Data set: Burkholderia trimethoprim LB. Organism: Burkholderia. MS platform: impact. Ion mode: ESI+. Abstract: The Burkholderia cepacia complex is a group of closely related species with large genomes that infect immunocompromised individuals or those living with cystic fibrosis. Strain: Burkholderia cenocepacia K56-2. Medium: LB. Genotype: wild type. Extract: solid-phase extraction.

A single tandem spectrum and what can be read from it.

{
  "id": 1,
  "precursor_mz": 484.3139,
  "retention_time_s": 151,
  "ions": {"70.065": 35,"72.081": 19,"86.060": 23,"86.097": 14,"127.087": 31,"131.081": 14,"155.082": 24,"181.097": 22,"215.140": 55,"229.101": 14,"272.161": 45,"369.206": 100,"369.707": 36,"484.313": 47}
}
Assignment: Ion formula probably C23H42N5O6+. Estimated probability 0.62.
Chance of each structure for C23H41N5O6 [M+H]+: CC(C)CC(NC(=O)C(N)C(C)C)C(=O)NCC(=O)N1CCCC1C(=O)NC(C(=O)O)C(C)C 0.10; CCC(C)C(N)C(=O)NC(C(=O)NCC(=O)N1CCCC1C(=O)NC(C(=O)O)C(C)C)C(C)C (in silico) 0.04; not listed 0.86
Annotated peaks: 484.313 = precursor; 272.161 = C12H22N3O4+; 229.101 = C18H13+; 215.140 = C10H19N2O3+; 181.097 = C9H13N2O2+; 155.082 = C7H11N2O2+; 131.081 = C5H11N2O2+; 127.087 = C6H11N2O+; 86.097 = C5H12N+; 86.060 = C4H8NO+; 72.081 = C4H10N+; 70.065 = C4H8N+
